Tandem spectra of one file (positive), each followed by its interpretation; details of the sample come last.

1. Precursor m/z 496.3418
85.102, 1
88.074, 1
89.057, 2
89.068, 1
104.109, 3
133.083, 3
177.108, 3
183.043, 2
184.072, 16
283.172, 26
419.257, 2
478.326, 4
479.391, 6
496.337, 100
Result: Ion formula probably C24H51NO7P+. Possibly formed in the source. RT 3.0 min.

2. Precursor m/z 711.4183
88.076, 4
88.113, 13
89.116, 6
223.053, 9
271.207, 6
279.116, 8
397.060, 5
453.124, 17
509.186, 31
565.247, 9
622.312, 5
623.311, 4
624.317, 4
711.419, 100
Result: Small ions: 88.113 C5H14N+, 88.076 C4H10NO+. RT 4.7 min.

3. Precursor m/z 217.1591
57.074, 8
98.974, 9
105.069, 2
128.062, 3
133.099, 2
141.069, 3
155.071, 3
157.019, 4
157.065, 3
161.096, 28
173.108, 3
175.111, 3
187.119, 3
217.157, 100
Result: Losses from the precursor: C3H6 to 175.111, C4H8 to 161.096. RT 5.3 min.

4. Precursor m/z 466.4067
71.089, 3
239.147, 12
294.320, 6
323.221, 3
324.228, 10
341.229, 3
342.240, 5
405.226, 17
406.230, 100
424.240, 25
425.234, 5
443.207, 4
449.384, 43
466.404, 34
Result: Ion formula probably C25H56NO6+. RT 3.1 min.

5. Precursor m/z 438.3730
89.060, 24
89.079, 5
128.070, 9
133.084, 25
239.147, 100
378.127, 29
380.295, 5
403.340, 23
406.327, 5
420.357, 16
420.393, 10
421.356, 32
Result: Ion formula probably C30H48NO+. RT 3.0 min.

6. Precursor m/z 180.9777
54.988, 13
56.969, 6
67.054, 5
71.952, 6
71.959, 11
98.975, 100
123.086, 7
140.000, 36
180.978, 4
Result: Likely inorganic or metal-containing ion. RT 3.5 min.

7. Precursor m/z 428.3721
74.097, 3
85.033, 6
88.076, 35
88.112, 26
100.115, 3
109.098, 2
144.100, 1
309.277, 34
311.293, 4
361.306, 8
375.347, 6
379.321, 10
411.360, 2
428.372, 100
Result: Ion formula probably C25H50NO4+. RT 3.5 min.
Peaks:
  428.372: precursor
  379.321: C24H43O3+ (loss of CH7NO)
  375.347: C22H47O4+ (loss of C3H3N)
  311.293: C20H39O2+
  309.277: C20H37O2+
  88.112: C5H14N+
  88.076: C4H10NO+
  74.097: C4H12N+

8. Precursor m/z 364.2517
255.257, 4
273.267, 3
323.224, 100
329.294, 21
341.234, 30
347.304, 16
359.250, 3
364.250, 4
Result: Tentative formulas, best first: C18H38NO4S+ 0.22. RT 3.2 min.

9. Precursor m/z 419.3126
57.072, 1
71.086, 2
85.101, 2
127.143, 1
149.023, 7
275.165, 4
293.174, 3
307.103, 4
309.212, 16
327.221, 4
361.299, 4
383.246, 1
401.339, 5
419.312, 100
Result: Ion formula probably C26H43O4+. The call may need more than this one scan. RT 3.2 min.

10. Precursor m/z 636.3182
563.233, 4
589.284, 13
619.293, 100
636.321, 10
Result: Losses from the precursor: NH3 to 619.293. Tentative formulas, best first: C38H46F3NO2P+ 0.11. RT 4.3 min.

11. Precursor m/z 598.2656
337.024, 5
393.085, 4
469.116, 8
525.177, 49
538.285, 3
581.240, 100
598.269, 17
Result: Losses from the precursor: NH3 to 581.240. RT 2.7 min.

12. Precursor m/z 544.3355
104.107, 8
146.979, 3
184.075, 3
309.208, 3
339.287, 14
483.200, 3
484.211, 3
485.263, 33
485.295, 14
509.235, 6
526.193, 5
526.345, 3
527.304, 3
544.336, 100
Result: C26H52NNaO7P+; most likely C26H52NO7P as [M+Na]+. No structure assigned. Likely class: Glycerophospholipids. RT 3.2 min.
Peaks:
  544.336: precursor
  485.263: C23H43NaO7P+ (loss of C3H9N)
  184.075: C12H10NO+
  104.107: C5H14NO+

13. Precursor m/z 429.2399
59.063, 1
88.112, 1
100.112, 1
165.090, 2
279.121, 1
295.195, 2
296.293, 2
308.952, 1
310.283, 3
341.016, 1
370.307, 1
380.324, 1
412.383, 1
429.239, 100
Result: Small ions: 100.112 C6H14N+, 88.112 C5H14N+. RT 3.9 min.

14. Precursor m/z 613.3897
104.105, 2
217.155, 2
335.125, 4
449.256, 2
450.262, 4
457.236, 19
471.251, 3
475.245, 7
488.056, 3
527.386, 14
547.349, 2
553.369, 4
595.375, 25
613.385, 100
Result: Losses from the precursor: C2H4O2 to 553.369, C3H2O3 to 527.386. RT 2.4 min.

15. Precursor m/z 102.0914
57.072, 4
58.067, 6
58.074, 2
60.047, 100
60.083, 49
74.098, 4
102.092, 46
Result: Ion formula probably C5H12NO+. RT 5.4 min.

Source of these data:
Organism: Ovis aries
Material: plasma
Dose: medium
Treatment: gestational BPA
Dataset: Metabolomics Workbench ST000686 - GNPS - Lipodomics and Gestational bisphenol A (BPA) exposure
